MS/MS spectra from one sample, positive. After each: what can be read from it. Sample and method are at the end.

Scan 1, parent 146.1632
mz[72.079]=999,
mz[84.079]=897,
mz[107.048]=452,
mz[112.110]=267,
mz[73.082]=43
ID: C7H20N3+; most likely C7H19N3 as [M+H]+. No structure assigned. Much of the strong signal is not assigned to this ion. Retention 0.4 min.

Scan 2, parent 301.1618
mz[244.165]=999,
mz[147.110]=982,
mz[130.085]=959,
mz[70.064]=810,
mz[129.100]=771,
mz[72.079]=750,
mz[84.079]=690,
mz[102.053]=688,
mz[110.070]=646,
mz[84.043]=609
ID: Small ions: 102.053 C4H8NO2+, 84.079 C5H10N+, 72.079 C4H10N+, 70.064 C4H8N+. Possible markers: 84.079 (lysine or pipecolate immonium), 70.064 (proline immonium). Retention 0.4 min.

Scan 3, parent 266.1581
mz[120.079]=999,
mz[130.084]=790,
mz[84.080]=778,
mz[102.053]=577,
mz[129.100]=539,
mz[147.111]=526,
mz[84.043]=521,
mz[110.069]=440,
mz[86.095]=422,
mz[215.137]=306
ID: Neutral losses: C6H12O6 to 86.095. Small ions: 102.053 C4H8NO2+, 86.095 C5H12N+, 84.080 C5H10N+. Possible markers: 86.095 (leucine or isoleucine immonium), 84.080 (lysine or pipecolate immonium). Formula candidates: C11H24NO6+, score 0.29. Retention 0.4 min.

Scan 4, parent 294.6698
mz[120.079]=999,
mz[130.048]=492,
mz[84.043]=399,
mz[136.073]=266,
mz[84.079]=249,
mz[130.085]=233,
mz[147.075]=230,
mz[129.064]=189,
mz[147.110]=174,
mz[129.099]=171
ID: Small ions: 84.079 C5H10N+. Possible markers: 84.079 (lysine or pipecolate immonium). Retention 0.4 min.

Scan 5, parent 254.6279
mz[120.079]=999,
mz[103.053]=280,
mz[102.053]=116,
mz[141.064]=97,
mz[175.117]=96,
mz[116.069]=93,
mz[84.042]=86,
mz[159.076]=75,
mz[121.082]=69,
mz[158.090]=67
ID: Unknown. Retention 0.5 min.

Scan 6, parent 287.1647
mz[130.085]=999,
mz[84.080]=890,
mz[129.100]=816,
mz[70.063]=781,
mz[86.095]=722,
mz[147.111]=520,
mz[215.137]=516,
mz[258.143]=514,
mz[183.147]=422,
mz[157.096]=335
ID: Small ions: 86.095 C5H12N+, 84.080 C5H10N+, 70.063 C4H8N+. Possible markers: 86.095 (leucine or isoleucine immonium), 84.080 (lysine or pipecolate immonium), 70.063 (proline immonium). Retention 0.5 min.

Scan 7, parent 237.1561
mz[130.084]=999 C6H12NO2+ (C7H9N lost),
mz[84.079]=850 C5H10N+ (C8H11NO2 lost),
mz[147.110]=586 C6H15N2O2+ (C7H6 lost),
mz[141.100]=424 C7H13N2O+ (C6H8O lost),
mz[110.021]=378 C5H4NO2+ (C8H17N lost),
mz[113.105]=370 C6H13N2+ (C7H8O2 lost),
mz[129.100]=267,
mz[146.058]=215,
mz[72.079]=210 C4H10N+ (C9H11NO2 lost),
mz[86.095]=190 C5H12N+ (C8H9NO2 lost)
ID: Tentative composition C13H21N2O2+. This scan alone may not settle the call. Retention 0.5 min.
Ranked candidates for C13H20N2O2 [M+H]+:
  32% N-(4-aminobutyl)-3-(4-hydroxyphenyl)propanimidic acid, NCCCCNC(=O)CCc1ccc(O)cc1
  68% something else

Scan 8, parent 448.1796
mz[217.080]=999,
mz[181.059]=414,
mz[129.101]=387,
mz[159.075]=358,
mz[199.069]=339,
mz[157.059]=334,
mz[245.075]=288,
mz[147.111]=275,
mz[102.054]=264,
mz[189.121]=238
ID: Small ions: 102.054 C4H8NO2+. Retention 0.6 min.

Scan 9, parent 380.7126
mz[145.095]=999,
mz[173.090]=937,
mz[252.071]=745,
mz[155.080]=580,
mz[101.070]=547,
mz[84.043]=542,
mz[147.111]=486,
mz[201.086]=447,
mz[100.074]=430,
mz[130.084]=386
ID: Small ions: 101.070 C4H9N2O+. Retention 0.6 min.

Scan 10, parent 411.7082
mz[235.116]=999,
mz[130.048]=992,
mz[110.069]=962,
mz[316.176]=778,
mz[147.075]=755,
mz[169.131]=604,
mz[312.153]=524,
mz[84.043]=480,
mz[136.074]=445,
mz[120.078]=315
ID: Unassigned. Retention 0.6 min.

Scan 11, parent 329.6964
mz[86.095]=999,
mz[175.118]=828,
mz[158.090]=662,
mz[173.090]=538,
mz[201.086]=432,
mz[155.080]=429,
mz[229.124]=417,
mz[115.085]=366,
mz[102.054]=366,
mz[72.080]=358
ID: Small ions: 115.085 C5H11N2O+, 102.054 C4H8NO2+, 86.095 C5H12N+, 72.080 C4H10N+. Possible markers: 86.095 (leucine or isoleucine immonium). Retention 0.7 min.

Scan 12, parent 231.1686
mz[86.095]=999 C5H12N+ (C6H11NO3 lost),
mz[85.026]=626 C4H5O2+ (C7H18N2O lost),
mz[175.037]=247,
mz[84.043]=243 C4H6NO+ (C7H17NO2 lost),
mz[229.084]=186,
mz[70.063]=169,
mz[213.053]=138,
mz[131.047]=120,
mz[214.058]=115,
mz[130.085]=112 C6H12NO2+ (C5H11NO lost)
ID: [M+H]+ of C11H22N2O3; a weak lead is ValylIsoleucine, CCC(C)C(NC(=O)C(N)C(C)C)C(=O)O or something close to it. Class: Carboxylic acids and derivatives. Retention 0.7 min.

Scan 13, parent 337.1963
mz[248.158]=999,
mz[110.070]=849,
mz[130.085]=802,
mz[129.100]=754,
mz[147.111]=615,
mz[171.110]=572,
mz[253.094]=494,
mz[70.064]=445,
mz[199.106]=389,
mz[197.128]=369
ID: Small ions: 70.064 C4H8N+. Possible markers: 70.064 (proline immonium). Retention 0.7 min.

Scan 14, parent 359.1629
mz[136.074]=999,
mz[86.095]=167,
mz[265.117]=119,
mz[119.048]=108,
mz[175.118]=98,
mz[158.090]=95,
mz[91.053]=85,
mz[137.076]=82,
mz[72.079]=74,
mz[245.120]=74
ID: Small ions: 86.095 C5H12N+, 72.079 C4H10N+. Possible markers: 86.095 (leucine or isoleucine immonium). Retention 0.8 min.

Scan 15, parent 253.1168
mz[120.079]=999,
mz[166.083]=172,
mz[110.068]=117,
mz[103.054]=100 C8H7+ (C4H10N2O4 lost),
mz[136.075]=82,
mz[84.079]=82 C5H10N+ (C7H7NO4 lost),
mz[130.083]=79,
mz[129.100]=59,
mz[86.095]=57 C5H12N+ (C7H5NO4 lost),
mz[107.047]=44 C7H7O+ (C5H10N2O3 lost)
ID: [M+H]+ of C12H16N2O4; a weak lead is Ser-phe, NC(CO)C(=O)NC(Cc1ccccc1)C(=O)O or something close to it. Class: Carboxylic acids and derivatives. Retention 0.8 min.
Ranked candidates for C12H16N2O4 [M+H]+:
  66% Ser-phe, NC(CO)C(=O)NC(Cc1ccccc1)C(=O)O
  34% something else

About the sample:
Organism or sample type: Mus musculus
MS platform: maXis
Method: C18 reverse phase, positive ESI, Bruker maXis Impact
Time: day 15
Extract: 50% methanol
Health: unhealthy (Salmonella infected)
Material: feces
Treatment: Salmonella infection
Sex: female
Study: SEED - Mouse Fecal Samples
